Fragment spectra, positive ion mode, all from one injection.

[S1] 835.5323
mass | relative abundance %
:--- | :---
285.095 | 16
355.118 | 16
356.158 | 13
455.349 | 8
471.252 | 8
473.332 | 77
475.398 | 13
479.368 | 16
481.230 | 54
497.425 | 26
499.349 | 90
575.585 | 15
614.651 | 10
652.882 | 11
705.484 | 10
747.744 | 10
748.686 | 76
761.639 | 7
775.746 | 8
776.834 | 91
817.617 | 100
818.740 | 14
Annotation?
Best ion formula, uncertain: C43H80O13P+. This ion alone may not settle the call. It comes off at 46.7 min.

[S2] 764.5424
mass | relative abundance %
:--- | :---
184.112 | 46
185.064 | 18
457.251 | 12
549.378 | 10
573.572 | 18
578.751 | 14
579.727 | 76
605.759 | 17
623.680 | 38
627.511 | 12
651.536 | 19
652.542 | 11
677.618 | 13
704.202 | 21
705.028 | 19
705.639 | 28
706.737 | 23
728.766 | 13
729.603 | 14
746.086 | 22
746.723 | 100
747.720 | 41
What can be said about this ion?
Best ion formula, uncertain: C40H79NO10P+. Some main peaks are unassigned, so the spectrum may be mixed. It comes off at 46.8 min.

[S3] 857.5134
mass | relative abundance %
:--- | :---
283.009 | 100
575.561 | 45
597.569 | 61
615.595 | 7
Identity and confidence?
Best ion formula, uncertain: C43H79NaO13P+. A better scan would help confirm this. It comes off at 46.8 min.

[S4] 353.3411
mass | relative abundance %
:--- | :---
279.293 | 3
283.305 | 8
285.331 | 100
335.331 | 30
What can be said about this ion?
Composition C23H45O2+; not identified further. A better scan would help confirm this. Some main peaks are unassigned, so the spectrum may be mixed. It comes off at 46.9 min.

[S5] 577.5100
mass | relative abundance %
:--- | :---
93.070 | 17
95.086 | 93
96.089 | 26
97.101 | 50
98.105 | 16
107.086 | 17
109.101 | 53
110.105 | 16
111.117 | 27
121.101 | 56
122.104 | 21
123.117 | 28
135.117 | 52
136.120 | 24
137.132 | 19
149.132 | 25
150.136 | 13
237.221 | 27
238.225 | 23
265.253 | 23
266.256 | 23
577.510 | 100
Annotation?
By mass alone: 149.132 C11H17+, 137.132 C10H17+, 135.117 C10H15+, 123.117 C9H15+, 121.101 C9H13+, 111.117 C8H15+, 109.101 C8H13+, 107.086 C8H11+, 97.101 C7H13+, 95.086 C7H11+, 93.070 C7H9+. Candidate ion formulas, none certain: C37H70O2P+, score 0.81. It comes off at 46.9 min.

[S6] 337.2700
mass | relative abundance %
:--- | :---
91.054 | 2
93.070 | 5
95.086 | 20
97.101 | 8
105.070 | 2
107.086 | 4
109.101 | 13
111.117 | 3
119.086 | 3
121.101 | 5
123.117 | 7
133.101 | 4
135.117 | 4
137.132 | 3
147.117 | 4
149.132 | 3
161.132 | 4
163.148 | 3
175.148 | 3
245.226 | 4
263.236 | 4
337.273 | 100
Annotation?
By mass alone: 137.132 C10H17+, 135.117 C10H15+, 133.101 C10H13+, 123.117 C9H15+, 121.101 C9H13+, 119.086 C9H11+, 111.117 C8H15+, 109.101 C8H13+, 107.086 C8H11+, 105.070 C8H9+, 97.101 C7H13+, 95.086 C7H11+, 93.070 C7H9+, 91.054 C7H7+. It comes off at 47.0 min.

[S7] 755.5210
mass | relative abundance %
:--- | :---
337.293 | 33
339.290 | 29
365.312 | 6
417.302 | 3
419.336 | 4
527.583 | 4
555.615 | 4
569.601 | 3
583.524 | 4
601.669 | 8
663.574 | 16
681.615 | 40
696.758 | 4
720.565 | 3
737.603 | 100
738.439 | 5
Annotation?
Best ion formula, uncertain: C42H76O9P+. Some main peaks are unassigned, so the spectrum may be mixed. It comes off at 47.1 min.

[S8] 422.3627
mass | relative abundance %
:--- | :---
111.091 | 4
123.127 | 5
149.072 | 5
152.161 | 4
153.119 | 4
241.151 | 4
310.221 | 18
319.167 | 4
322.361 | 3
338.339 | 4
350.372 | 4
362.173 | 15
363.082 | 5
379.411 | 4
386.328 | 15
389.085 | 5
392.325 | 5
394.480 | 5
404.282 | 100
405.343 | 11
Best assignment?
Best ion formula, uncertain: C26H48NO3+. A better scan would help confirm this. Some main peaks are unassigned, so the spectrum may be mixed. It comes off at 47.3 min.

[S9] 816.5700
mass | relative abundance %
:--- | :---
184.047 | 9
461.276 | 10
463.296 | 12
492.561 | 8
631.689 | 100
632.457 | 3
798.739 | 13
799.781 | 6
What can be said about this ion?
Composition C44H83NO10P+; not identified further. A better scan would help confirm this. Some main peaks are unassigned, so the spectrum may be mixed. It comes off at 47.4 min.

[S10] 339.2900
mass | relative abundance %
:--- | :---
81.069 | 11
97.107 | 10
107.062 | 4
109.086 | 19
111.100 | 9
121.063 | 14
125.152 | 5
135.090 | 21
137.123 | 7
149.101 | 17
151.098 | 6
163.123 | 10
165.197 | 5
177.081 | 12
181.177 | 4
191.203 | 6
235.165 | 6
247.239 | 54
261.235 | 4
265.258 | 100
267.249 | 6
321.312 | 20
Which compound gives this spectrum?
By mass alone: 81.069 C6H9+. It comes off at 47.5 min.

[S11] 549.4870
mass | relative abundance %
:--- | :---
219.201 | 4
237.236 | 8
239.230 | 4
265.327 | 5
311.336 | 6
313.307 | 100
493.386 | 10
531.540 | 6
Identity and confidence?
Composition C35H65O4+; not identified further. A better scan would help confirm this. Some main peaks are unassigned, so the spectrum may be mixed. It comes off at 47.5 min.

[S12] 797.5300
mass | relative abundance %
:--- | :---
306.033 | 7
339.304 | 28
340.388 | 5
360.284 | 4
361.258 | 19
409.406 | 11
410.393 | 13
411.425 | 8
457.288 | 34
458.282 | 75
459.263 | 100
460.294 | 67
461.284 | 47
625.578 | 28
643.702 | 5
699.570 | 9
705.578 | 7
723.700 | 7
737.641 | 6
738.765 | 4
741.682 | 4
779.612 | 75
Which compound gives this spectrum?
Best ion formula, uncertain: C44H78O10P+. This ion alone may not settle the call. It comes off at 47.6 min.

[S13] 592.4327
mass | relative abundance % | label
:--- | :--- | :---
280.190 | 100 | C16H26NO3+
281.022 | 3 | 
313.318 | 35 | 
574.518 | 22 | 
What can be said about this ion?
Likely the lipid PE O-26:1 (C31H62NO7P, [M+H]+). A better scan would help confirm this. Confidence 0.85. It comes off at 47.6 min.

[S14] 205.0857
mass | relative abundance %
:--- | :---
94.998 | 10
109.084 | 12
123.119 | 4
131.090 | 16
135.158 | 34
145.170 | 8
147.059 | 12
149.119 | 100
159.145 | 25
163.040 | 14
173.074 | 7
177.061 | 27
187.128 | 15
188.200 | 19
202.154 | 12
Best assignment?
Precursor loses C3H6 to 163.040. It comes off at 47.8 min.

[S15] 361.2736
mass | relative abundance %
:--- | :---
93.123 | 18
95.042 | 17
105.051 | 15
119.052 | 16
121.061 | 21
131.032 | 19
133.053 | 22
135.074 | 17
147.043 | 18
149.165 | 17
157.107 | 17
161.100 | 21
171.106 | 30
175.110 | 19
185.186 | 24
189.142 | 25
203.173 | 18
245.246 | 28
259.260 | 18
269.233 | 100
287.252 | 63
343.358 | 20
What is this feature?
Composition C23H37O3+; not identified further. A better scan would help confirm this. Some main peaks are unassigned, so the spectrum may be mixed. It comes off at 47.8 min.

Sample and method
Sample origin: Homo sapiens
Acquired on: LTQ Orbitrap Velos
Material: primary human airway epithelial cells
Method: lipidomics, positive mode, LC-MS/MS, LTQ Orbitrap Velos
Treatment: icMERS-CoV infection
Time: 12 h
Extract: MPLEx chloroform/methanol, lipid phase
Project: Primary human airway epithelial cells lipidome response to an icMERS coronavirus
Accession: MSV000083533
